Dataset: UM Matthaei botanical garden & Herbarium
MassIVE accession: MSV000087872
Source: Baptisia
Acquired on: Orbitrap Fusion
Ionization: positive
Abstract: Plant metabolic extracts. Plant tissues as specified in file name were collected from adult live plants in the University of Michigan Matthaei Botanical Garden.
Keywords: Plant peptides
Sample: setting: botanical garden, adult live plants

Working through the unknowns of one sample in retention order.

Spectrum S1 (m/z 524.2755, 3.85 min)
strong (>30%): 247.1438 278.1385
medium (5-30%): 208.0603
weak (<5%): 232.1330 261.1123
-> Best ion formula, uncertain: C29H38N3O6+. Estimated probability 0.80.
Annotated peaks: 208.0603 = C10H10NO4+; 247.1438 = C14H19N2O2+; 278.1385 = C15H20NO4+

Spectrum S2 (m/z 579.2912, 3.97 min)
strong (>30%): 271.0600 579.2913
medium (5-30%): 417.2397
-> Precursor loses C6H10O5 to 417.2397. Formula candidates: C29H43N2O10+ 0.30.

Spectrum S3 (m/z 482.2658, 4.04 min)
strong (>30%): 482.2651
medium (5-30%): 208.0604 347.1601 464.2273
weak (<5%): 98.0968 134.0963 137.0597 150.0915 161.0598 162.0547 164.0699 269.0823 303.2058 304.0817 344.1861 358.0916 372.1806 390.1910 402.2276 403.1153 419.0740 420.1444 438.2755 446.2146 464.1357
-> Low-mass fragments fit 150.0915 C9H12NO+, 98.0968 C6H12N+.

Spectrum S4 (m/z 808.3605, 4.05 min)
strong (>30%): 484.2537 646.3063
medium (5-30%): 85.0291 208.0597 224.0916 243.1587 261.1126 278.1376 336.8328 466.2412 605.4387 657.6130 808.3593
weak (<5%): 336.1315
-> Precursor loses C6H10O5 to 646.3063, C12H20O10 to 484.2537.

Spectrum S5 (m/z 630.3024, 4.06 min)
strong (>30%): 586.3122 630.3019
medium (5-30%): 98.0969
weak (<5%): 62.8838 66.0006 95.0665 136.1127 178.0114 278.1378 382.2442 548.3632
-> Precursor loses CO2 to 586.3122. Low-mass fragments fit 98.0969 C6H12N+. Formula candidates: C32H44N3O10+ 0.10.

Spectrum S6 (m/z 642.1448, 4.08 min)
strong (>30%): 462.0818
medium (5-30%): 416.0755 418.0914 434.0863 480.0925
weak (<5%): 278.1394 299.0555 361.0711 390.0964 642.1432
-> Precursor loses C6H10O5 to 480.0925, C6H12O6 to 462.0818. Formula candidates: C30H28NO15+ 0.82. Top candidate: [M+NH4]+ of C30H24O15. If C30H28NO15+: assigned ions: 480.0925 C24H18NO10+, 462.0818 C24H16NO9+, 434.0863 C23H16NO8+, 418.0914 C23H16NO7+, 416.0755 C23H14NO7+, 299.0555 C16H11O6+.

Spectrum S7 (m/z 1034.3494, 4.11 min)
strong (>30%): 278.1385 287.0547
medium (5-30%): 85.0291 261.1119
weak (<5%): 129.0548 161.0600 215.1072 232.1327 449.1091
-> Best ion formula, uncertain: C48H60NO24+. Estimated probability 0.71.
Annotated peaks: 85.0291 = C4H5O2+; 129.0548 = C6H9O3+; 161.0600 = C10H9O2+; 261.1119 = C15H17O4+; 278.1385 = C15H20NO4+; 287.0547 = C15H11O6+; 449.1091 = C21H21O11+

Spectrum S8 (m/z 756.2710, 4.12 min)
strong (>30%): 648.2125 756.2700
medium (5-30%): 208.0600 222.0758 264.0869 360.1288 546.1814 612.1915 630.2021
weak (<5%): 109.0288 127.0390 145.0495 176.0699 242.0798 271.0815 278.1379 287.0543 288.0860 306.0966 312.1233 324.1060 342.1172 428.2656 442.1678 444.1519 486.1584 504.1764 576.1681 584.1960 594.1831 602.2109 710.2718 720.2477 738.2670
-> Best ion formula, uncertain: C34H46NO18+. Estimated probability 0.53.
Annotated peaks: 127.0390 = C6H7O3+; 176.0699 = C10H10NO2+; 208.0600 = C10H10NO4+; 222.0758 = C11H12NO4+; 264.0869 = C13H14NO5+; 278.1379 = C15H20NO4+; 287.0543 = C15H11O6+; 288.0860 = C15H14NO5+; 306.0966 = C15H16NO6+; 360.1288 = C15H22NO9+; 546.1814 = C23H32NO14+; 584.1960 = C26H34NO14+ loss of C8H12O4; 594.1831 = C27H32NO14+ loss of C7H14O4; 612.1915 = C27H34NO15+ loss of C7H12O3; 630.2021 = C27H36NO16+ loss of C7H10O2; 648.2125 = C27H38NO17+ loss of C7H8O; 756.2700 = precursor

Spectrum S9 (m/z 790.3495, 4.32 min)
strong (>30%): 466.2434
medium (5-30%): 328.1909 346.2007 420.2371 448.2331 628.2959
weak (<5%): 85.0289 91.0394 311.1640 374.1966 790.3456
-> Precursor loses C6H10O5 to 628.2959, C12H20O10 to 466.2434.

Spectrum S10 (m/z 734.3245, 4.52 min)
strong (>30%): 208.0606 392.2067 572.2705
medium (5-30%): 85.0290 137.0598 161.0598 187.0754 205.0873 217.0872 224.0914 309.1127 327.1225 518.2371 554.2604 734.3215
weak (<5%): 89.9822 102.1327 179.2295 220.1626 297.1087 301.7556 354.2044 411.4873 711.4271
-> Precursor loses C6H10O5 to 572.2705, C6H12O6 to 554.2604. Low-mass fragments fit 85.0290 C4H5O2+.

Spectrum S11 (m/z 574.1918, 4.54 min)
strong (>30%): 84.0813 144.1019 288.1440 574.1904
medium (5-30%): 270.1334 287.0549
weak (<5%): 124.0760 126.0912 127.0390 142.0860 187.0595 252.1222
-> Formula candidates: C28H32NO12+ 0.88. If C28H32NO12+: main product ions: 288.1440 C13H22NO6+, 287.0549 C15H11O6+, 270.1334 C13H20NO5+.

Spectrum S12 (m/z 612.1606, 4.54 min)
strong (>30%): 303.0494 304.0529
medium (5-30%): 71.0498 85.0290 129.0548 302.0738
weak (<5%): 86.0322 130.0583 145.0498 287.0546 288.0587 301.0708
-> Low-mass fragments fit 129.0548 C6H9O3+, 85.0290 C4H5O2+, 71.0498 C4H7O+. Formula candidates: C32H26N3O10+ 0.08.

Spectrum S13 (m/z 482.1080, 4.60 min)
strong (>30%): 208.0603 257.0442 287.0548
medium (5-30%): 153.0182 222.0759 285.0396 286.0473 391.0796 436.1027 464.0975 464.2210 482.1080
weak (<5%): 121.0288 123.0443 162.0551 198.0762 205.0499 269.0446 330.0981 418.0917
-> Best ion formula, uncertain: C19H25NNaO10S+. Another ion of the same compound would help confirm this. Estimated probability 0.66.
Annotated peaks: 153.0182 = C7H5O4+; 208.0603 = C10H10NO4+; 222.0759 = C11H12NO4+; 257.0442 = C14H9O5+; 436.1027 = C18H23NNaO8S+ loss of CH2O2; 464.0975 = C19H23NNaO9S+ loss of H2O; 482.1080 = precursor

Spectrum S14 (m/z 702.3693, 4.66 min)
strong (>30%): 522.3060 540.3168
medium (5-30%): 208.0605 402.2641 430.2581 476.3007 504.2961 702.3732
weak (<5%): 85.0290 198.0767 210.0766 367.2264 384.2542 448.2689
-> Best ion formula, uncertain: C34H56NO14+. Estimated probability 0.78.
Annotated peaks: 208.0605 = C10H10NO4+; 367.2264 = C24H31O3+; 384.2542 = C24H34NO3+; 402.2641 = C24H36NO4+; 430.2581 = C25H36NO5+; 476.3007 = C27H42NO6+; 504.2961 = C28H42NO7+ loss of C6H14O7; 522.3060 = C28H44NO8+ loss of C6H12O6; 540.3168 = C28H46NO9+ loss of C6H10O5; 702.3732 = precursor

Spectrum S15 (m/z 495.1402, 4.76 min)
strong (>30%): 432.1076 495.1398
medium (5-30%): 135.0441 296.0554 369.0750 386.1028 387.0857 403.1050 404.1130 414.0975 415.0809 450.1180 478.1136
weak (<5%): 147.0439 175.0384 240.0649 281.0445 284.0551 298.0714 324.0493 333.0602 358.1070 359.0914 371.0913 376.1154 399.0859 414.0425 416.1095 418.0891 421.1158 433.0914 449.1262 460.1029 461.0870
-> Likely metal adduct ion. Estimated probability 0.56.

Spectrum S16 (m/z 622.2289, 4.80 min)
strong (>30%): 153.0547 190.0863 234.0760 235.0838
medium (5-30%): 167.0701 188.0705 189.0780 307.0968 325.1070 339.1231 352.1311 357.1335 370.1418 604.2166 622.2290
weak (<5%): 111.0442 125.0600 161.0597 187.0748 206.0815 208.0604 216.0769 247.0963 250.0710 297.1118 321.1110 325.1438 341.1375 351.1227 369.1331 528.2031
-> Formula candidates: C33H36NO11+ 0.78. Top candidate: [M+H]+ of C33H35NO11. If C33H36NO11+: peaks explained: 604.2166 C33H34NO10+, 357.1335 C20H21O6+, 351.1227 C21H19O5+, 339.1231 C20H19O5+, 325.1070 C19H17O5+, 307.0968 C19H15O4+, 234.0760 C12H12NO4+, 206.0815 C11H12NO3+, 190.0863 C11H12NO2+, 188.0705 C11H10NO2+, 167.0701 C9H11O3+, 153.0547 C8H9O3+.
